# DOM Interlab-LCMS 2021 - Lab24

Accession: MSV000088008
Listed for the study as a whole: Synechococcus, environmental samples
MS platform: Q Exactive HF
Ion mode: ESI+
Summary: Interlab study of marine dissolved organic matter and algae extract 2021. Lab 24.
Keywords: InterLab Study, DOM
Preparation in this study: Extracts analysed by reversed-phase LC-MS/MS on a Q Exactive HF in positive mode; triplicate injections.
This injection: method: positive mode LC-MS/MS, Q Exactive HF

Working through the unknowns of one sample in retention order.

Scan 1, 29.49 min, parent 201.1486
62.9542   280, 81.0700   275 <C6H9+>, 123.0805   425 <C8H11O+>, 123.1170   999 <C9H15+>, 137.1324   447 <C10H17+>, 141.1271   285 <C9H17O+>, 148.0562   313, 151.0758   424, 201.1470   826 <C11H21O3+ precursor>
Result: Likely formula C11H20O3 ([M+H]+, ion C11H21O3+).

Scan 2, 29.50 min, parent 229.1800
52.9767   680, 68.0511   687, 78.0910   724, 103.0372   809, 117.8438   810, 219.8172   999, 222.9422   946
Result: Best ion formula, uncertain: C13H25O3+. This scan alone may not settle the call.

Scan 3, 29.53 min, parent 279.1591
51.9554   42, 57.0703   76 <C4H9+>, 64.0105   43, 65.9124   45, 79.9467   50, 120.8627   58, 149.0234   999 <C8H5O3+>, 180.1053   52, 215.7985   52, 219.1306   101, 219.1409   66, 225.1938   57, 254.8924   55, 279.1570   127 <C16H23O4+ precursor>
Result: Likely formula C16H22O4 ([M+H]+, ion C16H23O4+).
Possible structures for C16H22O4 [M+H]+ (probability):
- 0.30 Dibutyl phthalate, CCCCOC(=O)c1ccccc1C(=O)OCCCC
- 0.09 Octyl hydrogen phthalate, CCCCCCCCOC(=O)c1ccccc1C(=O)O
- 0.09 Diisobutyl phthalate, CC(C)COC(=O)c1ccccc1C(=O)OCC(C)C
- 0.04 2-Methyl butyl propyl phthalate, CCCOC(=O)c1ccccc1C(=O)OCC(C)CC
- 0.48 none of these

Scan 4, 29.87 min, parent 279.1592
149.0235   999 <C8H5O3+>, 158.8669   49, 218.2705   81, 279.1570   190 <C16H23O4+ precursor>
Result: Likely formula C16H22O4 ([M+H]+, ion C16H23O4+). Likely class: Benzene and substituted derivatives.
Possible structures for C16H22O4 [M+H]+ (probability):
- 0.26 Dibutyl phthalate, CCCCOC(=O)c1ccccc1C(=O)OCCCC
- 0.06 Octyl hydrogen phthalate, CCCCCCCCOC(=O)c1ccccc1C(=O)O
- 0.06 Diisobutyl phthalate, CC(C)COC(=O)c1ccccc1C(=O)OCC(C)C
- 0.62 none of these

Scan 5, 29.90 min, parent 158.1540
63.9196   52, 102.0915   194 <C5H12NO+>, 158.1540   999 <C9H20NO+ precursor>
Result: Likely formula C9H19NO ([M+H]+, ion C9H20NO+). This scan alone may not settle the call.

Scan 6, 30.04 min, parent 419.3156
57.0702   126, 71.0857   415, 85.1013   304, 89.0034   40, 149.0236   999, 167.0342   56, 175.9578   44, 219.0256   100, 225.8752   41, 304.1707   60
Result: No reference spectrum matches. Tentative formulas, best first: C26H43O4+ (59% of fragment height). If right, neutral C26H42O4, [M+H]+. Assuming C26H43O4+: fragment formulas: 167.0342 C8H7O4+, 149.0236 C8H5O3+, 85.1013 C6H13+, 71.0857 C5H11+, 57.0702 C4H9+.

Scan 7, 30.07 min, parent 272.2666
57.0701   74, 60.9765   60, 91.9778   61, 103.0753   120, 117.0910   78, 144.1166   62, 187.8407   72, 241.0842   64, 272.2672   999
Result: Best ion formula, uncertain: C17H35O2+. What was isolated is the M+1 isotope of that ion.

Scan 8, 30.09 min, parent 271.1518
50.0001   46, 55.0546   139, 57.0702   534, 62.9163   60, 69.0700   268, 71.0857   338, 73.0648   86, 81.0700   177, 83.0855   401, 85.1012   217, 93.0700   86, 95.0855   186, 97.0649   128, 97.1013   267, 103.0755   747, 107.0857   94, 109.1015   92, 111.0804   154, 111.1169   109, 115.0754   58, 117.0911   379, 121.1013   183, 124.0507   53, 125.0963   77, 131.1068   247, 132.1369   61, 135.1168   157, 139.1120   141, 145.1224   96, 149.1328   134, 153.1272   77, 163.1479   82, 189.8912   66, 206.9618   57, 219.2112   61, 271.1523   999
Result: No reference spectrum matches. Tentative formulas, best first: C12H24NaO5+ (100% of fragment height). Low-mass fragments fit 163.1479 C12H19+, 153.1272 C10H17O+, 145.1224 C8H17O2+, 135.1168 C10H15+, 131.1068 C7H15O2+, 124.0507 C5H6N3O+, 121.1013 C9H13+, 117.0911 C6H13O2+, 115.0754 C6H11O2+, 111.1169 C8H15+, 109.1015 C8H13+, 107.0857 C8H11+, 103.0755 C5H11O2+, 97.1013 C7H13+, 95.0855 C7H11+, 93.0700 C7H9+, 85.1012 C6H13+, 83.0855 C6H11+, 81.0700 C6H9+, 73.0648 C4H9O+, 71.0857 C5H11+, 69.0700 C5H9+, 57.0702 C4H9+, 55.0546 C4H7+.

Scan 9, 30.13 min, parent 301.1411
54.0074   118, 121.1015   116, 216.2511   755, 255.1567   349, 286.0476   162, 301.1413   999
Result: Ion formula C16H22NaO4+; adduct and structure open. This ion alone may not settle the call.

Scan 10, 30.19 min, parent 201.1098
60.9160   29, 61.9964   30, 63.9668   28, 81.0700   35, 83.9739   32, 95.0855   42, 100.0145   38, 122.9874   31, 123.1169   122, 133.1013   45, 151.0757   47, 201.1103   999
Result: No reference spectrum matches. No confident formula.

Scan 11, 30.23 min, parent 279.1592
57.0702   55 <C4H9+>, 149.0235   999 <C8H5O3+>, 218.2680   120, 279.1574   227 <C16H23O4+ precursor>
Result: Likely formula C16H22O4 ([M+H]+, ion C16H23O4+).
Possible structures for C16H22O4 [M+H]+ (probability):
- 0.30 Dibutyl phthalate, CCCCOC(=O)c1ccccc1C(=O)OCCCC
- 0.22 Diisobutyl phthalate, CC(C)COC(=O)c1ccccc1C(=O)OCC(C)C
- 0.06 MEHP, CCCCC(CC)COC(=O)c1ccccc1C(=O)O
- 0.05 Octyl hydrogen phthalate, CCCCCCCCOC(=O)c1ccccc1C(=O)O
- 0.37 none of these

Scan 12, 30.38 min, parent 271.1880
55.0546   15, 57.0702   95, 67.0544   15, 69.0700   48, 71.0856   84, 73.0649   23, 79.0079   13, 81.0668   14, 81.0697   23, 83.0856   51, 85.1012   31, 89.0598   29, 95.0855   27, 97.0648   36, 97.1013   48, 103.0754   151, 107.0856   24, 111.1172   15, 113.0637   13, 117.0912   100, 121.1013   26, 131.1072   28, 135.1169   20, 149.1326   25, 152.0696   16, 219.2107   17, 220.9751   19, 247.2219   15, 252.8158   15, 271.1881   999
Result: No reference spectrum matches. Tentative formulas, best first: C13H28NaO4+ (93% of fragment height). Low-mass fragments fit 131.1072 C7H15O2+, 117.0912 C6H13O2+, 103.0754 C5H11O2+, 89.0598 C4H9O2+, 85.1012 C6H13+, 73.0649 C4H9O+, 71.0856 C5H11+, 69.0700 C5H9+, 67.0544 C5H7+, 57.0702 C4H9+, 55.0546 C4H7+.

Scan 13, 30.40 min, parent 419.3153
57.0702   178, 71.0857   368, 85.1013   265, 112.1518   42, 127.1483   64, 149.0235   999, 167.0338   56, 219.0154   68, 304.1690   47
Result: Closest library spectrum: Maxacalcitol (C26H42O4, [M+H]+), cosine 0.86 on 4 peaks; too weak to name it. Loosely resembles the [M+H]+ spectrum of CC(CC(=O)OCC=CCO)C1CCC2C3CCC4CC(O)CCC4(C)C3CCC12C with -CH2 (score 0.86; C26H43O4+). Tentative formulas, best first: C26H43O4+ (63% of fragment height). If right, neutral C26H42O4, [M+H]+. Assuming C26H43O4+: fragment formulas: 167.0338 C8H7O4+, 149.0235 C8H5O3+, 127.1483 C9H19+, 85.1013 C6H13+, 71.0857 C5H11+, 57.0702 C4H9+.

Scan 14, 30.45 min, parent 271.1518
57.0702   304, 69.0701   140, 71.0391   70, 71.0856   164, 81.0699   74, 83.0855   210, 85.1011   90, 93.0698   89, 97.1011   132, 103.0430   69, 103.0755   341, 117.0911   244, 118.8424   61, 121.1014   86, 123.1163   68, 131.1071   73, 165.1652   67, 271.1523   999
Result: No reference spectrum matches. Tentative formulas, best first: C12H24NaO5+ (78% of fragment height). Low-mass fragments fit 131.1071 C7H15O2+, 121.1014 C9H13+, 117.0911 C6H13O2+, 103.0755 C5H11O2+, 97.1011 C7H13+, 93.0698 C7H9+, 85.1011 C6H13+, 83.0855 C6H11+, 81.0699 C6H9+, 71.0856 C5H11+, 69.0701 C5H9+, 57.0702 C4H9+.

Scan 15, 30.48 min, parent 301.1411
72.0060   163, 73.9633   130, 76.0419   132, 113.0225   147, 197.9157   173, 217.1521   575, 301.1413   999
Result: Best ion formula, uncertain: C16H22NaO4+. This ion alone may not settle the call.

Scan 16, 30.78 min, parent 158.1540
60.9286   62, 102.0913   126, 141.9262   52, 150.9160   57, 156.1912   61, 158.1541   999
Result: Likely formula C9H19NO ([M+H]+, ion C9H20NO+).
